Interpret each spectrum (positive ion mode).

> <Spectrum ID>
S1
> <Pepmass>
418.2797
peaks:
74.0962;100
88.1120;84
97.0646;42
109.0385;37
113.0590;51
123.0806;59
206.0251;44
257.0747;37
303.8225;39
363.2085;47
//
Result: The ion is C21H40NO7+. This scan alone may not settle the call. Confidence 0.91. The spectrum may be mixed. RT 28.8 min. Energy setting: 30.
Fragment ions: 74.0962 = C4H12N+; 88.1120 = C5H14N+; 97.0646 = C6H9O+; 113.0590 = C6H9O2+; 123.0806 = C8H11O+

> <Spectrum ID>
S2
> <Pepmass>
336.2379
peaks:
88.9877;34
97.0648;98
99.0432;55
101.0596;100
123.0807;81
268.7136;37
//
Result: The ion is C16H34NO6+. This scan alone may not settle the call. Confidence 0.95. The spectrum may be mixed. RT 28.5 min. Energy setting: 30.
Fragment ions: 88.9877 = C2HO4+; 97.0648 = C6H9O+; 99.0432 = C5H7O2+; 101.0596 = C5H9O2+; 123.0807 = C8H11O+

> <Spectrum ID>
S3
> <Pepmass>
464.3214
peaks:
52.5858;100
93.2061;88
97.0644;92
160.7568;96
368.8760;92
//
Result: Ion formula probably C23H46NO8+. Another ion of the same compound would help confirm this. Much of the strong signal is not assigned to this ion. The spectrum may be mixed. RT 28.9 min. Energy setting: 30.

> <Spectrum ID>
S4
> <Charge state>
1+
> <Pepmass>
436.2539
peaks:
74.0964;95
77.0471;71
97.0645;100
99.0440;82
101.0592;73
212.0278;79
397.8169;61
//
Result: Ion formula probably C20H38NO9+. This spectrum alone may not be enough to confirm it. Confidence 0.63. RT 28.1 min. Energy setting: 30.
Fragment ions: 97.0645 = C6H9O+; 99.0440 = C5H7O2+; 101.0592 = C5H9O2+

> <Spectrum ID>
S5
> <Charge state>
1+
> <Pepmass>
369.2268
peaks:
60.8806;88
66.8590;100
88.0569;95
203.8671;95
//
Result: Ion formula probably C20H33O6+. Another ion of the same compound would help confirm this. Much of the strong signal is not assigned to this ion. The spectrum may be mixed. RT 29.2 min. Energy setting: 30.

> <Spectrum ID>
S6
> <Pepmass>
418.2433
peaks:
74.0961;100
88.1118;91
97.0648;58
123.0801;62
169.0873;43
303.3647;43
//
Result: Ion formula probably C20H36NO8+. This scan alone may not settle the call. Confidence 0.76. The spectrum may be mixed. RT 28.6 min. Energy setting: 30.
Fragment ions: 74.0961 = C4H12N+; 88.1118 = C5H14N+; 97.0648 = C6H9O+; 123.0801 = C8H11O+

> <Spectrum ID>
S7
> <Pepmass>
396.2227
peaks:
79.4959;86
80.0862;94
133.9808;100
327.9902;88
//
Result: Ion formula probably C17H34NO9+. Another ion of the same compound would help confirm this. Much of the strong signal is not assigned to this ion. RT 28.7 min. Energy setting: 30.

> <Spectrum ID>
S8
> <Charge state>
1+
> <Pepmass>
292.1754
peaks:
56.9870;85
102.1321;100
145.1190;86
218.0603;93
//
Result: Ion formula probably C13H26NO6+. Another ion of the same compound would help confirm this. Much of the strong signal is not assigned to this ion. The spectrum may be mixed. RT 28.4 min. Energy setting: 30.

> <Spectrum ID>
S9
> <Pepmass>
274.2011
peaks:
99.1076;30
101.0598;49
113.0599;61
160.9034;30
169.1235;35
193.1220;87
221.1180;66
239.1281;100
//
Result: Ion formula probably C14H28NO4+. This scan alone may not settle the call. The spectrum may be mixed. RT 28.1 min. Energy setting: 30.

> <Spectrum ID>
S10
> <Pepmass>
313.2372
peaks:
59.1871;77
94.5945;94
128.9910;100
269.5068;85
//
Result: Ion formula probably C18H33O4+. This scan alone may not settle the call. Much of the strong signal is not assigned to this ion. The spectrum may be mixed. RT 28.8 min. Energy setting: 30.

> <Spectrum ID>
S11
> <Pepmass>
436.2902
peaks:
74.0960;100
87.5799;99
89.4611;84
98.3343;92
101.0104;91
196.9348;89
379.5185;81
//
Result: Ion formula probably C21H42NO8+. Another ion of the same compound would help confirm this. Much of the strong signal is not assigned to this ion. The spectrum may be mixed. RT 28.7 min. Energy setting: 30.

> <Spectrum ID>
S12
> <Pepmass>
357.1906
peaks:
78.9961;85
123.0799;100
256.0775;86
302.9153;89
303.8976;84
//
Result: Ion formula probably C18H29O7+. Another ion of the same compound would help confirm this. Much of the strong signal is not assigned to this ion. The spectrum may be mixed. RT 28.6 min. Energy setting: 30.

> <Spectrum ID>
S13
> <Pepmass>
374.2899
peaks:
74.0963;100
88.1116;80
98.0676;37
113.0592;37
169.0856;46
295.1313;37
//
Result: Ion formula probably C20H40NO5+. Confidence 0.66. The spectrum may be mixed. RT 28.8 min. Energy setting: 30.
Fragment ions: 74.0963 = C4H12N+; 88.1116 = C5H14N+; 113.0592 = C6H9O2+; 169.0856 = C9H13O3+

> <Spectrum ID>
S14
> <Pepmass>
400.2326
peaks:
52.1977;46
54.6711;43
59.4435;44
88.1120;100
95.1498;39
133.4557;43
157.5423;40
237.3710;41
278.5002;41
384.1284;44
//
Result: The ion is C20H34NO7+. This scan alone may not settle the call. Much of the strong signal is not assigned to this ion. The spectrum may be mixed. RT 28.1 min. Energy setting: 30.

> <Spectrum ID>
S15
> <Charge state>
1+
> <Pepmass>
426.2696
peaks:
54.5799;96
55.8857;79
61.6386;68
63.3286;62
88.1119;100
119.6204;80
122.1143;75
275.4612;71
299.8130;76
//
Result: Ion formula probably C19H40NO9+. Another ion of the same compound would help confirm this. Much of the strong signal is not assigned to this ion. The spectrum may be mixed. RT 28.5 min. Energy setting: 30.

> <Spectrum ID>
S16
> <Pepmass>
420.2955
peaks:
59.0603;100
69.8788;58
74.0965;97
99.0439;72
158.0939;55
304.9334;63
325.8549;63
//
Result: Ion formula probably C21H42NO7+. Another ion of the same compound would help confirm this. Much of the strong signal is not assigned to this ion. The spectrum may be mixed. RT 28.7 min. Energy setting: 30.

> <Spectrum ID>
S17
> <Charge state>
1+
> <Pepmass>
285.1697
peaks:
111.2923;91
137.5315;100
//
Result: Ion formula probably C15H25O5+. This scan alone may not settle the call. Much of the strong signal is not assigned to this ion. RT 28.7 min. Energy setting: 30.

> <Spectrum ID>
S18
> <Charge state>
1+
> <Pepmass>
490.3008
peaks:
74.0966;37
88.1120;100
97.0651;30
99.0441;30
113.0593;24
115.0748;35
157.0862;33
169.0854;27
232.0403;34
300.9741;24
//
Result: Candidate ion formulas, none certain: C24H44NO9+ (score 0.75, explains 63%). Under C24H44NO9+: main product ions: 169.0854 C9H13O3+, 157.0862 C8H13O3+, 115.0748 C6H11O2+, 113.0593 C6H9O2+, 99.0441 C5H7O2+, 97.0651 C6H9O+. The spectrum may be mixed. RT 28.8 min. Energy setting: 30.

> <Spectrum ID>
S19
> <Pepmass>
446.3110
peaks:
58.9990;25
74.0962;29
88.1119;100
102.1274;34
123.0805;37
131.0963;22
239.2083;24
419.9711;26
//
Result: Ion formula probably C23H44NO7+. This scan alone may not settle the call. Confidence 0.72. The spectrum may be mixed. RT 28.9 min. Energy setting: 30.
Fragment ions: 74.0962 = C4H12N+; 88.1119 = C5H14N+; 102.1274 = C6H16N+; 123.0805 = C8H11O+

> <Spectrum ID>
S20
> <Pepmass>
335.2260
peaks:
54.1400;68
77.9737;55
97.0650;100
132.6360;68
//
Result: Ion formula probably C16H32NO6+. What was isolated is the M+1 isotope of that ion. The spectrum may be mixed. RT 28.6 min. Energy setting: 30.

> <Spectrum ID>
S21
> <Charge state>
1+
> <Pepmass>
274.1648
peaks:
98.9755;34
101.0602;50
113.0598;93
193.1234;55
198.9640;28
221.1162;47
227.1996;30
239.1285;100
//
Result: Ion C13H24NO5+, likely [M+NH4]+ of C13H20O5; structure open. RT 28.9 min. Energy setting: 30.

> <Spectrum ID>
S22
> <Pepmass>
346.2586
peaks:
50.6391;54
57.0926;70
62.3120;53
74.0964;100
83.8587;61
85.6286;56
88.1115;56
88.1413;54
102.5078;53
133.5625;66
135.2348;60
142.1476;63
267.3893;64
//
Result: Ion formula probably C18H36NO5+. Much of the strong signal is not assigned to this ion. The spectrum may be mixed. RT 28.6 min. Energy setting: 30.

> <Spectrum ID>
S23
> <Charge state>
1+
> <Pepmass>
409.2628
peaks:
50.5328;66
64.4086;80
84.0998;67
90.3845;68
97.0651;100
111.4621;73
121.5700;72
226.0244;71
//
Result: The ion is C19H38NO8+. What was isolated is the M+1 isotope of that ion. The spectrum may be mixed. RT 28.4 min. Energy setting: 30.

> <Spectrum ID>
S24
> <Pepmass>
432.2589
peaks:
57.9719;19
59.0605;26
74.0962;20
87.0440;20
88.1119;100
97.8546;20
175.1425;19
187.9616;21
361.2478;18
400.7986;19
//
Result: Ion formula probably C21H38NO8+. This scan alone may not settle the call. The spectrum may be mixed. RT 28.6 min. Energy setting: 30.

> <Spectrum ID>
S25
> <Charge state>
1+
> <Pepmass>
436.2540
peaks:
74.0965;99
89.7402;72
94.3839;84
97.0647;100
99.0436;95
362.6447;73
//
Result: Ion formula probably C20H38NO9+. Another ion of the same compound would help confirm this. Confidence 0.75. RT 28.7 min. Energy setting: 30.
Fragment ions: 74.0965 = C4H12N+; 97.0647 = C6H9O+; 99.0436 = C5H7O2+

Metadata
Mass spectrometer: Thermo Orbitrap ID-X Tribrid
Method: positive mode lipidomics, C18
Run type: pooled QC
Sample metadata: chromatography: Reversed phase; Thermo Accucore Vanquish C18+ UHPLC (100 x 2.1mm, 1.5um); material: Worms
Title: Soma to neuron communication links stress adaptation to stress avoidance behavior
